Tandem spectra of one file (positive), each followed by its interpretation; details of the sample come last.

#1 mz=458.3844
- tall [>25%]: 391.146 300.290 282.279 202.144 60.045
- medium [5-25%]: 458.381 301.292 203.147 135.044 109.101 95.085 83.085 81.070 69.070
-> Tentatively the lipid Cer 26:0;O5 (C26H53NO6, [M+H-H2O]+). (p = 0.53). Elutes at 5.9 min.
Fragment ions: 60.045: C2H6NO+; 69.070: C5H9+; 81.070: C6H9+; 83.085: C6H11+; 95.085: C7H11+; 109.101: C8H13+; 135.044: C8H7O2+; 202.144: C10H20NO3+; 282.279: C18H36NO+ (loss of C8H16O4); 300.290: C18H38NO2+ (loss of C8H14O3); 458.381: C26H52NO5+ (precursor)

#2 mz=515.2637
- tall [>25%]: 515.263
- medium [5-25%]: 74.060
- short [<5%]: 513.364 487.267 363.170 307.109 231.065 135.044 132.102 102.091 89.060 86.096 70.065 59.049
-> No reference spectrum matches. Formula: undetermined. Small ions: 132.102 C6H14NO2+, 102.091 C5H12NO+, 89.060 C4H9O2+, 86.096 C5H12N+, 74.060 C3H8NO+, 70.065 C4H8N+, 59.049 C3H7O+. Elutes at 5.9 min.

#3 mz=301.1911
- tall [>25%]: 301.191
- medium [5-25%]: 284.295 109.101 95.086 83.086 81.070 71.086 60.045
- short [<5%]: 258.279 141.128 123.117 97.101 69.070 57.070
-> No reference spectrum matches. Formula: undetermined. Small ions: 141.128 C9H17O+, 123.117 C9H15+, 109.101 C8H13+, 97.101 C7H13+, 95.086 C7H11+, 83.086 C6H11+, 81.070 C6H9+, 71.086 C5H11+, 69.070 C5H9+, 60.045 C2H6NO+, 57.070 C4H9+. Elutes at 5.7 min.

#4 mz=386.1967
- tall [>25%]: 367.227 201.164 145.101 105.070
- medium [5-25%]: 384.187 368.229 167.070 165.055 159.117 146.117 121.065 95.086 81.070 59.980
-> Tentative composition C22H28NO5+. (p = 0.53). Elutes at 5.9 min.
Fragment ions: 81.070: C6H9+; 95.086: C7H11+; 105.070: C8H9+; 121.065: C8H9O+; 145.101: C11H13+; 146.117: C7H16NO2+; 159.117: C12H15+; 165.055: C9H9O3+; 167.070: C9H11O3+; 201.164: C15H21+ (loss of C7H7NO5)

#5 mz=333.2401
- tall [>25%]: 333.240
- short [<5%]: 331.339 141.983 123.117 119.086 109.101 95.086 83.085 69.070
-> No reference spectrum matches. Formula: undetermined. Small ions: 123.117 C9H15+, 119.086 C9H11+, 109.101 C8H13+, 95.086 C7H11+, 83.085 C6H11+, 69.070 C5H9+. Elutes at 5.9 min.

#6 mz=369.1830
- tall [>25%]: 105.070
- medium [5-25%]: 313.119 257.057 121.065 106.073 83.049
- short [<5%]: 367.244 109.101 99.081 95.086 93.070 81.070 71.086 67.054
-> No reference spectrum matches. Candidate ion formulas, none certain: C19H30O5P+, score 0.62. If right, neutral C19H29O5P, [M+H]+. Assuming C19H30O5P+: fragment formulas: 313.119 C15H22O5P+, 257.057 C11H14O5P+, 121.065 C8H9O+, 105.070 C8H9+, 99.081 C6H11O+, 93.070 C7H9+, 83.049 C5H7O+, 81.070 C6H9+, 71.086 C5H11+, 67.054 C5H7+. Elutes at 5.9 min.

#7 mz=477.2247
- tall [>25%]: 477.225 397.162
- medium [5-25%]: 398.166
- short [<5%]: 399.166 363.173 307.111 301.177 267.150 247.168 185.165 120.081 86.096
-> C27H34NaO6+; most likely C27H34O6 as [M+Na]+. No structure assigned. This ion alone may not settle the call. (p = 0.88). Elutes at 5.7 min.
Fragment ions: 397.162: C21H26NaO6+ (loss of C6H8); 477.225: C27H34NaO6+ (precursor)

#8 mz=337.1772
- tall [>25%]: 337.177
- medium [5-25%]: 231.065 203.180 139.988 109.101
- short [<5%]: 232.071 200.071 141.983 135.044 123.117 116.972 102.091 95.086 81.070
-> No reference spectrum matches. Formula: undetermined. Small ions: 123.117 C9H15+, 109.101 C8H13+, 102.091 C5H12NO+, 95.086 C7H11+, 81.070 C6H9+. Elutes at 5.7 min.

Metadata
The study covers: Alternaria sp. CIGOM4, Penicillium echinulatum CONTIG4, Biatriospora sp. CIGOM2, Penicillium sp. CIGOM10
Mass spectrometer: Q Exactive Plus
Sample metadata: material: rice culture organic extract
Dataset: CIGOM SELECTED 15 g 20210726 MASSIVE
Keywords: marine fungi, deep-sea sediments, metabolomics
